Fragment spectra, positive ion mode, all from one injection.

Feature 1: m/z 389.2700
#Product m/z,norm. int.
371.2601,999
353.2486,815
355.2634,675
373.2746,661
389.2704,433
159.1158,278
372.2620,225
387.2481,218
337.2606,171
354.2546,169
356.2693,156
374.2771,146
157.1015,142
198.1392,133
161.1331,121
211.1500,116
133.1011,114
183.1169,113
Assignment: Composition C24H37O4+; not identified further. Observed at 5.5 min.

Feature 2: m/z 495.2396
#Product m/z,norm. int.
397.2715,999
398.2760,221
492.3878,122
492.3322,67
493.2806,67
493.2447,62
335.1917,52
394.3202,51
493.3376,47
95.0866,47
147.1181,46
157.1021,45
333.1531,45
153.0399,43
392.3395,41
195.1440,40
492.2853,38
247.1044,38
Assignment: Best ion formula, uncertain: C24H40NaO7S+. Observed at 5.6 min.
Peaks:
397.2715: C24H38NaO3+ (H2O4S lost)
153.0399: C4H9O6+

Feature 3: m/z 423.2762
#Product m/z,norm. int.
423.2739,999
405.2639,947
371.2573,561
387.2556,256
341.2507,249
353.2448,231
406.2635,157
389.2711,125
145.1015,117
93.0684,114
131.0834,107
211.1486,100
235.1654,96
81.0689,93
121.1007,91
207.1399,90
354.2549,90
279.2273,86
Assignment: Composition C24H39O6+; not identified further. This scan alone may not settle the call. Observed at 5.6 min.

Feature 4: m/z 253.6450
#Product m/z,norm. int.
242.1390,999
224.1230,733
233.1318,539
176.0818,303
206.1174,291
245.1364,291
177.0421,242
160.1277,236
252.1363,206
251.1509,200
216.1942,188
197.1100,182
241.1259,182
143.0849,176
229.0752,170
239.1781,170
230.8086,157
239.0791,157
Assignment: Unassigned. Observed at 5.7 min.

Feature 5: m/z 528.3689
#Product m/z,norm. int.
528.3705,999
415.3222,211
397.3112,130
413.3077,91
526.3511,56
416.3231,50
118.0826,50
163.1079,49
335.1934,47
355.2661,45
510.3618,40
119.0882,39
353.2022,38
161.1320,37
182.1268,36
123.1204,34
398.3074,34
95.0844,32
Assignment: Small ions: 161.1320 C12H17+. Observed at 5.8 min.

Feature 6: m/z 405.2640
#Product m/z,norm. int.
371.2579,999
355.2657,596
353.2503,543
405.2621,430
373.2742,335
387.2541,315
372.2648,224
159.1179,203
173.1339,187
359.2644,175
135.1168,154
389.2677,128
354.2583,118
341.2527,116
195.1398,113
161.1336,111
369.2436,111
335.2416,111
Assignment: Composition C24H37O5+; not identified further. This scan alone may not settle the call. Observed at 5.5 min.

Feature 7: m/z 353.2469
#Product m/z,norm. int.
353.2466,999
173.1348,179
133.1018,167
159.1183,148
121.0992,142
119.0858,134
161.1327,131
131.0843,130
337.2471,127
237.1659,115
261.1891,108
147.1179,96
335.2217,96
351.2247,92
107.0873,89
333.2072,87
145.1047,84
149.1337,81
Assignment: Best ion formula, uncertain: C24H33O2+. Possibly formed in the source. Observed at 5.6 min.

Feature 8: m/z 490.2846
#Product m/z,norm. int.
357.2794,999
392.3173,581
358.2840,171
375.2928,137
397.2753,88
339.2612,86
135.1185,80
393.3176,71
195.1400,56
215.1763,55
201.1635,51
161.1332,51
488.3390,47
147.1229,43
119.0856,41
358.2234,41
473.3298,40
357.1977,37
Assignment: Composition C24H44NO7S+; not identified further. Observed at 5.6 min.

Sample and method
Species: Mus musculus
Mass spectrometer: maXis
Time: 6 months
Antibiotics: none
Health: obese no IgA
Method: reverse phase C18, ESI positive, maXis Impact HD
Genotype: Iga knockout
Extract: ethanol-water (9:1)
Material: feces
Strain: C57Bl/6
Treatment: high-fat diet
Title: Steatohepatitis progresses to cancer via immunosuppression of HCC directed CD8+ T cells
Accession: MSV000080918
